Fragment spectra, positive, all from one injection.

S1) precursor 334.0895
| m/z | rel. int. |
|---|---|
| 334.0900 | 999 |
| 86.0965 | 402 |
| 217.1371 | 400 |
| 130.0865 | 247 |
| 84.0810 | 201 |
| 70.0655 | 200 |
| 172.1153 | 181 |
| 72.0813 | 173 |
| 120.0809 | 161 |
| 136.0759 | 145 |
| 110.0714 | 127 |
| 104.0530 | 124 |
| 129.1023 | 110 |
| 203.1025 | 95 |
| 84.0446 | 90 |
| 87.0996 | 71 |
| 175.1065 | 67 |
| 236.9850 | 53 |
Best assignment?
Small ions: 136.0759 C8H10NO+, 130.0865 C6H12NO2+, 120.0809 C8H10N+, 110.0714 C5H8N3+, 86.0965 C5H12N+, 84.0810 C5H10N+, 84.0446 C4H6NO+, 72.0813 C4H10N+, 70.0655 C4H8N+. Retention 1.2 min.

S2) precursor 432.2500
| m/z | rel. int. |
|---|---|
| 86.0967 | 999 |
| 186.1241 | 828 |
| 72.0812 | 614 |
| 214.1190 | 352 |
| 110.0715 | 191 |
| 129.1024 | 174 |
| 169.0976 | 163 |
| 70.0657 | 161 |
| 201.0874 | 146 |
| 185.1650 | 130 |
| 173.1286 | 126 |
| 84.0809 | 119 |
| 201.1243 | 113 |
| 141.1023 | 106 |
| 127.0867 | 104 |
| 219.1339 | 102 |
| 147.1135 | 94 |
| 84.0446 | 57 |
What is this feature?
Small ions: 169.0976 C8H13N2O2+, 127.0867 C6H11N2O+, 110.0715 C5H8N3+, 86.0967 C5H12N+, 84.0809 C5H10N+, 84.0446 C4H6NO+, 72.0812 C4H10N+, 70.0657 C4H8N+. Ranked ion formulas (unconfirmed): C23H34N3O5+ (97% of fragment height). Retention 1.2 min.

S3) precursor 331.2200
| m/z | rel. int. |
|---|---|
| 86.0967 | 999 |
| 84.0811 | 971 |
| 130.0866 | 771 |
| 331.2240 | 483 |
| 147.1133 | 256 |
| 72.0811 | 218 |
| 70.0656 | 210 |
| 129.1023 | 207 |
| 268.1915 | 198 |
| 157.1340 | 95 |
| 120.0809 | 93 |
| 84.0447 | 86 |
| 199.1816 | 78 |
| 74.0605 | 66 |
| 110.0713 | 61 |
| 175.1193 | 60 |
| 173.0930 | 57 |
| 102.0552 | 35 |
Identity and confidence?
Small ions: 147.1133 C6H15N2O2+, 130.0866 C6H12NO2+, 120.0809 C8H10N+, 110.0713 C5H8N3+, 86.0967 C5H12N+, 84.0811 C5H10N+, 84.0447 C4H6NO+, 74.0605 C3H8NO+, 72.0811 C4H10N+, 70.0656 C4H8N+. Retention 1.2 min.

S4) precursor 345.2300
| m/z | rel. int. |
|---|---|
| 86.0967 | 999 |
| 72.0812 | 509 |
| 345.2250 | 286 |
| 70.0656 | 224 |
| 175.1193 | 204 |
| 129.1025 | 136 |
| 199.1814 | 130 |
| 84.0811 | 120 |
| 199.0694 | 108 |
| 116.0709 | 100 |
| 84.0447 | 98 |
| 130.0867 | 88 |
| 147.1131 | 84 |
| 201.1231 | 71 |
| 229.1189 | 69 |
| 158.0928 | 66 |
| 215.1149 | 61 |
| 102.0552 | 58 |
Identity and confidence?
Small ions: 147.1131 C6H15N2O2+, 130.0867 C6H12NO2+, 116.0709 C5H10NO2+, 102.0552 C4H8NO2+, 86.0967 C5H12N+, 84.0811 C5H10N+, 84.0447 C4H6NO+, 72.0812 C4H10N+, 70.0656 C4H8N+. Retention 1.2 min.

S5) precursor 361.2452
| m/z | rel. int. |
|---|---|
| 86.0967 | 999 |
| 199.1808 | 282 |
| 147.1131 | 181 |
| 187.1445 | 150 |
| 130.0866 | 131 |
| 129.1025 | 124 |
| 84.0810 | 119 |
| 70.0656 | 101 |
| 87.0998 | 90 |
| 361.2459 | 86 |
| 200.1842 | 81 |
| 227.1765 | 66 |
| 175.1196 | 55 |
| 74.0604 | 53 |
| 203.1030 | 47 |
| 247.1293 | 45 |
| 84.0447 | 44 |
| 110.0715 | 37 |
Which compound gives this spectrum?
Tentatively threonylisoleucyllysine, CCC(C)C(NC(=O)C(N)C(C)O)C(=O)NC(CCCCN)C(=O)O or a related isomer (C16H32N4O5, [M+H]+). Retention 1.2 min.
Fragment ions: 361.2459 precursor; 247.1293 C10H19N2O5+ (loss of C6H14N2); 227.1765 C12H23N2O2+ (loss of C4H10N2O3); 203.1030 C8H15N2O4+ (loss of C8H18N2O); 199.1808 C11H23N2O+ (loss of C5H10N2O4); 187.1445 C9H19N2O2+ (loss of C7H14N2O3); 175.1196 C6H15N4O2+ (loss of C10H18O3); 147.1131 C6H15N2O2+; 130.0866 C6H12NO2+; 86.0967 C5H12N+; 84.0810 C5H10N+; 84.0447 C4H6NO+; 74.0604 C3H8NO+; 70.0656 C4H8N+
Ranked candidates for C16H32N4O5 [M+H]+: threonylisoleucyllysine, CCC(C)C(NC(=O)C(N)C(C)O)C(=O)NC(CCCCN)C(=O)O 8%; threonylleucyllysine, CC(C)CC(NC(=O)C(N)C(C)O)C(=O)NC(CCCCN)C(=O)O 8%; other 84%

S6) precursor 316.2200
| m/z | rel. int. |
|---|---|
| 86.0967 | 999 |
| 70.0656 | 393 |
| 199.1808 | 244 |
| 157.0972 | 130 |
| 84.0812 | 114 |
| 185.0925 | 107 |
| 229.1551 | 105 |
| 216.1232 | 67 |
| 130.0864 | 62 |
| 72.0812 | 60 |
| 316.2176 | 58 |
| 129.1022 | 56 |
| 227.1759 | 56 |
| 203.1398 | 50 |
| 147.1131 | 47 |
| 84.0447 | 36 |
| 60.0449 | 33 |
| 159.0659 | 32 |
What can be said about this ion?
Small ions: 86.0967 C5H12N+, 84.0812 C5H10N+, 72.0812 C4H10N+, 70.0656 C4H8N+. Retention 1.2 min.

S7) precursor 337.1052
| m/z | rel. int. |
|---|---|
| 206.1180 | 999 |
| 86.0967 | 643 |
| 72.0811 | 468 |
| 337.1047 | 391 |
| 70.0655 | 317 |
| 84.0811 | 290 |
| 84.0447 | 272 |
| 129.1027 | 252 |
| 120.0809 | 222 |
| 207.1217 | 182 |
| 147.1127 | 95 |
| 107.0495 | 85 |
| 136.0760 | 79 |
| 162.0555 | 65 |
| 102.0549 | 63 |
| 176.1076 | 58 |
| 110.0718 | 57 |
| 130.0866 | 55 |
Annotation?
Small ions: 147.1127 C6H15N2O2+, 136.0760 C8H10NO+, 130.0866 C6H12NO2+, 120.0809 C8H10N+, 107.0495 C7H7O+, 102.0549 C4H8NO2+, 86.0967 C5H12N+, 84.0811 C5H10N+, 84.0447 C4H6NO+, 72.0811 C4H10N+, 70.0655 C4H8N+. Retention 1.2 min.

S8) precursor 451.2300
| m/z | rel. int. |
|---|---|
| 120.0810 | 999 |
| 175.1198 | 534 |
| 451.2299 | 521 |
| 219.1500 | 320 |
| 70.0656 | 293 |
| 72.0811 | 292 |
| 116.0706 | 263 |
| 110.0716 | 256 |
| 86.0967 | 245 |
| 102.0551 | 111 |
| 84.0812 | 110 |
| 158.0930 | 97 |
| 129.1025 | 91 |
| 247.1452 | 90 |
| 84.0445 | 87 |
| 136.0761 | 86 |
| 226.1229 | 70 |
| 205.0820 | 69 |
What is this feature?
Tentatively Phe-Arg-Glu, NC(N)=NCCCC(NC(=O)C(N)Cc1ccccc1)C(=O)NC(CCC(=O)O)C(=O)O or a related isomer (C20H30N6O6, [M+H]+). Retention 1.3 min.
Fragment ions: 451.2299 precursor; 247.1452 C14H19N2O2+; 226.1229 C15H16NO+; 219.1500 C13H19N2O+; 205.0820 C7H13N2O5+; 175.1198 C6H15N4O2+; 158.0930 C6H12N3O2+; 136.0761 C8H10NO+; 120.0810 C8H10N+; 116.0706 C5H10NO2+; 110.0716 C5H8N3+; 102.0551 C4H8NO2+; 86.0967 C5H12N+; 84.0812 C5H10N+; 84.0445 C4H6NO+; 72.0811 C4H10N+; 70.0656 C4H8N+

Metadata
Species: Mus musculus
Acquired on: Q Exactive
Material: caecum
Extract: methanol-water (1:1)
Method: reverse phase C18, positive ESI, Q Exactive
Study: ABX 3D Mouse Plates 1-16
Repository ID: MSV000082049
